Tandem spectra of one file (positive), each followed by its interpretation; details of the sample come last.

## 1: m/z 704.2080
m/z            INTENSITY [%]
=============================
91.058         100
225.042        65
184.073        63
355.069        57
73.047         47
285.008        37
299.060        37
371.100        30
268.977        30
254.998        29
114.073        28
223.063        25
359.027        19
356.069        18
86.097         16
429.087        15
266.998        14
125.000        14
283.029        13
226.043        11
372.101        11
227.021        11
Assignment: Likely siloxane background ion. Retention 4.7 min.

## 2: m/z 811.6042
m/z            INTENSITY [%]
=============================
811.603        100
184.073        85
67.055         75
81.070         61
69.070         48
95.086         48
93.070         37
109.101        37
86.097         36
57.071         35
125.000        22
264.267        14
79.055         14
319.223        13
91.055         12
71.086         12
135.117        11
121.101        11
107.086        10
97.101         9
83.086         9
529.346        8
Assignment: Small ions: 135.117 C10H15+, 121.101 C9H13+, 109.101 C8H13+, 107.086 C8H11+, 97.101 C7H13+, 95.086 C7H11+, 93.070 C7H9+, 91.055 C7H7+, 86.097 C5H12N+, 83.086 C6H11+, 81.070 C6H9+, 79.055 C6H7+, 71.086 C5H11+, 69.070 C5H9+, 67.055 C5H7+, 57.071 C4H9+. Retention 4.7 min.

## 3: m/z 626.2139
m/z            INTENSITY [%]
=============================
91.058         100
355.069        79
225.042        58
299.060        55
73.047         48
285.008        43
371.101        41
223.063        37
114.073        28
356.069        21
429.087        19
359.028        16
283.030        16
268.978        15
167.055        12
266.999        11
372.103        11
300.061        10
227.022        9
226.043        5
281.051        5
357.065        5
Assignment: Likely siloxane background ion. Retention 4.7 min.

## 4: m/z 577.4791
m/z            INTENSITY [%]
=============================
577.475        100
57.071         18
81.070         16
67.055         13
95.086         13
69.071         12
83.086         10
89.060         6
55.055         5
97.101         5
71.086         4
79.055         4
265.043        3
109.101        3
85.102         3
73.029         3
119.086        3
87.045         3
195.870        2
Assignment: Small ions: 119.086 C9H11+, 109.101 C8H13+, 97.101 C7H13+, 95.086 C7H11+, 89.060 C4H9O2+, 85.102 C6H13+, 83.086 C6H11+, 81.070 C6H9+, 79.055 C6H7+, 73.029 C3H5O2+, 71.086 C5H11+, 69.071 C5H9+, 67.055 C5H7+, 57.071 C4H9+, 55.055 C4H7+. Candidate ion formulas, none certain: C34H66NaO5+ 0.09. Retention 4.7 min.

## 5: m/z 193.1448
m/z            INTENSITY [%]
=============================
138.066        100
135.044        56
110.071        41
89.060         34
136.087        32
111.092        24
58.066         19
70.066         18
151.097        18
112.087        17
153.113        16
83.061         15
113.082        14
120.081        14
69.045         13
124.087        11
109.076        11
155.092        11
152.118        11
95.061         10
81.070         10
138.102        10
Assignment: Ion formula probably C10H17N4+. This spectrum alone may not be enough to confirm it. Retention 4.7 min.
Peak formulas, by exact mass: 153.113 = C7H13N4+ (C3H4 lost) | 152.118 = C8H14N3+ (C2H3N lost) | 151.097 = C7H11N4+ (C3H6 lost) | 138.102 = C7H12N3+ (C3H5N lost) | 136.087 = C7H10N3+ (C3H7N lost) | 124.087 = C6H10N3+ (C4H7N lost) | 120.081 = C8H10N+ (C2H7N3 lost) | 113.082 = C4H9N4+ (C6H8 lost) | 112.087 = C5H10N3+ (C5H7N lost) | 111.092 = C6H11N2+ (C4H6N2 lost) | 110.071 = C5H8N3+ (C5H9N lost) | 109.076 = C6H9N2+ (C4H8N2 lost) | 95.061 = C5H7N2+ (C5H10N2 lost) | 83.061 = C4H7N2+ (C6H10N2 lost) | 81.070 = C6H9+ (C4H8N4 lost) | 70.066 = C4H8N+ (C6H9N3 lost) | 69.045 = C3H5N2+ (C7H12N2 lost) | 58.066 = C3H8N+ (C7H9N3 lost)

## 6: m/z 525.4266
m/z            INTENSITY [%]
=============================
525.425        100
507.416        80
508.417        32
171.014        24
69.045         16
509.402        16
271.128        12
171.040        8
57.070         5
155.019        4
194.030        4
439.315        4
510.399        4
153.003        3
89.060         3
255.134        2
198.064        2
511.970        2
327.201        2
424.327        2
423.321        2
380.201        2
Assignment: Mass differences fit H2O to 507.416. Small ions: 171.040 C6H7N2O4+, 69.045 C3H5N2+, 57.070 C4H9+. Retention 4.8 min.

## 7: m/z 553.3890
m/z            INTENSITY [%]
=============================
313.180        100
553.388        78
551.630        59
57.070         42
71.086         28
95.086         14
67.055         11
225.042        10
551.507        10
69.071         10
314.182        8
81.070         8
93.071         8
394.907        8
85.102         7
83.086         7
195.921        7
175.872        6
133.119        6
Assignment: Small ions: 95.086 C7H11+, 85.102 C6H13+, 83.086 C6H11+, 81.070 C6H9+, 71.086 C5H11+, 69.071 C5H9+, 67.055 C5H7+, 57.070 C4H9+. Retention 4.8 min.

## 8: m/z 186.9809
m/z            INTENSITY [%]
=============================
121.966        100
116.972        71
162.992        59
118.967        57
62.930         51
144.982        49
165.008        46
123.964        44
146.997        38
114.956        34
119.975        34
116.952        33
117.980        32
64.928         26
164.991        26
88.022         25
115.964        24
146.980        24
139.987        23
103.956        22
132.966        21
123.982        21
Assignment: Likely inorganic or metal-containing ion. Retention 4.8 min.

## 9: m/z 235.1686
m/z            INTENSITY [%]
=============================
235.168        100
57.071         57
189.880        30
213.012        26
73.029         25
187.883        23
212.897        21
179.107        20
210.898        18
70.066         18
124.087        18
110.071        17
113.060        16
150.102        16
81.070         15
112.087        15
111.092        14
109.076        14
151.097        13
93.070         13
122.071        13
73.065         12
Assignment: Mass differences fit C4H8 to 179.107. Small ions: 113.060 C6H9O2+, 112.087 C5H10N3+, 93.070 C7H9+, 81.070 C6H9+, 73.065 C4H9O+, 73.029 C3H5O2+, 70.066 C4H8N+, 57.071 C4H9+. Retention 4.8 min.

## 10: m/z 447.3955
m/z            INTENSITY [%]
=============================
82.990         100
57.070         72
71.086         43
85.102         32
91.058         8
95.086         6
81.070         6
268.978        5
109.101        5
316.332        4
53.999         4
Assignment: Likely formula C26H55O3P ([M+H]+, ion C26H56O3P+). Retention 4.8 min.
Peak formulas, by exact mass: 109.101 = C8H13+ | 95.086 = C7H11+ | 85.102 = C6H13+ | 82.990 = H4O3P+ | 81.070 = C6H9+ | 71.086 = C5H11+ | 57.070 = C4H9+
Structure candidates for C26H55O3P [M+H]+, most likely first: ditridecyl hydrogen phosphite, CCCCCCCCCCCCCOP(O)OCCCCCCCCCCCCC 30% | bis(11-methyldodecyl) hydrogen phosphite, CC(C)CCCCCCCCCCOP(O)OCCCCCCCCCCC(C)C 7% | octyl bis(3,5,5-trimethylhexyl) phosphite, CCCCCCCCOP(OCCC(C)CC(C)(C)C)OCCC(C)CC(C)(C)C 4% | decyl dioctyl phosphite, CCCCCCCCCCOP(OCCCCCCCC)OCCCCCCCC 4% | CC(C)CCCCCCCOP(OCCCCCC(C)C)OCCCCCC(C)C (in silico) 3% | none of these 52%

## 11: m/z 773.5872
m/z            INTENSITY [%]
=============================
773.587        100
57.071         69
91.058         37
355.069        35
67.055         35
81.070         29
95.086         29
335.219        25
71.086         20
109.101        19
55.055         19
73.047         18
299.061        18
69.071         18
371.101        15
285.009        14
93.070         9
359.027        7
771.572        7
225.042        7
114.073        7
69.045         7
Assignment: Small ions: 109.101 C8H13+, 95.086 C7H11+, 93.070 C7H9+, 81.070 C6H9+, 71.086 C5H11+, 69.071 C5H9+, 69.045 C3H5N2+, 67.055 C5H7+, 57.071 C4H9+, 55.055 C4H7+. Retention 4.8 min.

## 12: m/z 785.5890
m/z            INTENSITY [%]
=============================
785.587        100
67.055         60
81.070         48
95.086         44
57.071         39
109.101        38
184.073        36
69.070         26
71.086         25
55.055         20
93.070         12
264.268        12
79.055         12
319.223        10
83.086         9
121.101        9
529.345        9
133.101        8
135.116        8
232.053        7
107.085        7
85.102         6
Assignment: Small ions: 135.116 C10H15+, 133.101 C10H13+, 121.101 C9H13+, 109.101 C8H13+, 107.085 C8H11+, 95.086 C7H11+, 93.070 C7H9+, 85.102 C6H13+, 83.086 C6H11+, 81.070 C6H9+, 79.055 C6H7+, 71.086 C5H11+, 69.070 C5H9+, 67.055 C5H7+, 57.071 C4H9+, 55.055 C4H7+. Retention 4.8 min.

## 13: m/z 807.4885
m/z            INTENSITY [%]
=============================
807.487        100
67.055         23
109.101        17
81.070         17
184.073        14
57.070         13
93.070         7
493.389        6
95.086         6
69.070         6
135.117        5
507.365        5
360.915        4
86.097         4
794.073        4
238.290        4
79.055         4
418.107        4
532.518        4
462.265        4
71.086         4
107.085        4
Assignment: Small ions: 135.117 C10H15+, 109.101 C8H13+, 107.085 C8H11+, 95.086 C7H11+, 93.070 C7H9+, 86.097 C5H12N+, 81.070 C6H9+, 79.055 C6H7+, 71.086 C5H11+, 69.070 C5H9+, 67.055 C5H7+, 57.070 C4H9+. Retention 4.8 min.

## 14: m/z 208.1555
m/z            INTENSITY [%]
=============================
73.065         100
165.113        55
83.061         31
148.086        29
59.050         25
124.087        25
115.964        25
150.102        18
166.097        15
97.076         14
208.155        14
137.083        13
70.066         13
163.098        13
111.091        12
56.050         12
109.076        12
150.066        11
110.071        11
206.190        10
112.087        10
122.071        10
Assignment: Mass differences fit C2H7N to 163.098. Small ions: 150.102 C8H12N3+, 148.086 C8H10N3+, 124.087 C6H10N3+, 122.071 C6H8N3+, 112.087 C5H10N3+, 111.091 C6H11N2+, 110.071 C5H8N3+, 109.076 C6H9N2+, 97.076 C5H9N2+, 83.061 C4H7N2+, 73.065 C4H9O+, 59.050 C3H7O+. Retention 4.9 min.

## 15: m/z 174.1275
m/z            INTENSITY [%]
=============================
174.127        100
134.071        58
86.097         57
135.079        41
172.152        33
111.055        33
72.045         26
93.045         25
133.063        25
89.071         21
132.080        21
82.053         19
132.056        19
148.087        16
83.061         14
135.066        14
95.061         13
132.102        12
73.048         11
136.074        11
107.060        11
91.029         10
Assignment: Ion formula probably C12H16N+. Some main peaks are unassigned, so the spectrum may be mixed. Retention 4.9 min.

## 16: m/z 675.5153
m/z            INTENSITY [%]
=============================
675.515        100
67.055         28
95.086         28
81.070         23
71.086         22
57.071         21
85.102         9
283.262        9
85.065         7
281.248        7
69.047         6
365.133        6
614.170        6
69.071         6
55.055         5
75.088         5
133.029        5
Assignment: Small ions: 95.086 C7H11+, 85.102 C6H13+, 85.065 C5H9O+, 81.070 C6H9+, 71.086 C5H11+, 69.071 C5H9+, 67.055 C5H7+, 57.071 C4H9+, 55.055 C4H7+. Retention 4.9 min.

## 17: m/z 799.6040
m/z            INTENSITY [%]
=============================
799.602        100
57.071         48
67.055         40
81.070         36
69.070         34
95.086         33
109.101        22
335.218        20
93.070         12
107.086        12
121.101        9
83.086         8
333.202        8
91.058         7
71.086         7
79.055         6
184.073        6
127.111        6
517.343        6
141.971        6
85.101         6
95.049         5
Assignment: Small ions: 121.101 C9H13+, 109.101 C8H13+, 107.086 C8H11+, 95.086 C7H11+, 93.070 C7H9+, 85.101 C6H13+, 83.086 C6H11+, 81.070 C6H9+, 79.055 C6H7+, 71.086 C5H11+, 69.070 C5H9+, 67.055 C5H7+, 57.071 C4H9+. Retention 4.9 min.

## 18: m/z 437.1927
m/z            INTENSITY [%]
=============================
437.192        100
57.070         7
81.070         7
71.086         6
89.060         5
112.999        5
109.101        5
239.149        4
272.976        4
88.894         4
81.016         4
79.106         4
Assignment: Ion formula probably C24H30NaO6+. Retention 4.9 min.
Peak formulas, by exact mass: 437.192 = C24H30NaO6+ precursor | 239.149 = C10H23O6+ (C14H7Na lost) | 109.101 = C8H13+ | 81.070 = C6H9+ | 71.086 = C5H11+ | 57.070 = C4H9+

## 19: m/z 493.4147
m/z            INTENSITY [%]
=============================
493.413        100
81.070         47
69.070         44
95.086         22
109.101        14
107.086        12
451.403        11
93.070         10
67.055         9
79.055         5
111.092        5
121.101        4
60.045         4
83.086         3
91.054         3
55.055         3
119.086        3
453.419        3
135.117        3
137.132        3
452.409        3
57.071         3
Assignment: Likely formula C33H52N2O ([M+H]+, ion C33H53N2O+). Retention 5.1 min.
Peak formulas, by exact mass: 493.413 = C33H53N2O+ precursor | 451.403 = C31H51N2+ (C2H2O lost) | 137.132 = C10H17+ | 135.117 = C10H15+ | 121.101 = C9H13+ | 119.086 = C9H11+ | 111.092 = C6H11N2+ | 109.101 = C8H13+ | 107.086 = C8H11+ | 95.086 = C7H11+ | 93.070 = C7H9+ | 91.054 = C7H7+ | 83.086 = C6H11+ | 81.070 = C6H9+ | 79.055 = C6H7+ | 69.070 = C5H9+ | 67.055 = C5H7+ | 60.045 = C2H6NO+ | 57.071 = C4H9+ | 55.055 = C4H7+

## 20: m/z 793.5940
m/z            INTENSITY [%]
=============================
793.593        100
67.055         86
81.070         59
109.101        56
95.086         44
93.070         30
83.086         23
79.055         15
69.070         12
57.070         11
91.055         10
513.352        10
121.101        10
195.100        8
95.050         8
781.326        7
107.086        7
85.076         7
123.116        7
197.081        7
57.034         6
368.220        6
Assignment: Ion formula probably C46H83NO7P+. What was isolated is the M+1 isotope of that ion. Retention 5.1 min.

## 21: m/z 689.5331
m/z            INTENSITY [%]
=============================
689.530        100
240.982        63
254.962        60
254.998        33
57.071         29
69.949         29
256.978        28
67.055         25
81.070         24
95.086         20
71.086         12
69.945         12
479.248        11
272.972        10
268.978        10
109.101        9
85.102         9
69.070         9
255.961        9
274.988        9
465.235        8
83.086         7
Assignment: Small ions: 109.101 C8H13+, 95.086 C7H11+, 85.102 C6H13+, 83.086 C6H11+, 81.070 C6H9+, 71.086 C5H11+, 69.070 C5H9+, 67.055 C5H7+, 57.071 C4H9+. Retention 5.1 min.

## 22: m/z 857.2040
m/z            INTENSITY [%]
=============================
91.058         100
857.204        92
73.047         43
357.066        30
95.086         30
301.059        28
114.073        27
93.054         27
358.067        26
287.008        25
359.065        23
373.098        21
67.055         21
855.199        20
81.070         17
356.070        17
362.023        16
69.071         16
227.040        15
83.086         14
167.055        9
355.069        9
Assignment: Small ions: 95.086 C7H11+, 93.054 C3H9O3+, 83.086 C6H11+, 81.070 C6H9+, 69.071 C5H9+, 67.055 C5H7+. Retention 5.1 min.

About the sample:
Acquired on: Q Exactive Plus
Study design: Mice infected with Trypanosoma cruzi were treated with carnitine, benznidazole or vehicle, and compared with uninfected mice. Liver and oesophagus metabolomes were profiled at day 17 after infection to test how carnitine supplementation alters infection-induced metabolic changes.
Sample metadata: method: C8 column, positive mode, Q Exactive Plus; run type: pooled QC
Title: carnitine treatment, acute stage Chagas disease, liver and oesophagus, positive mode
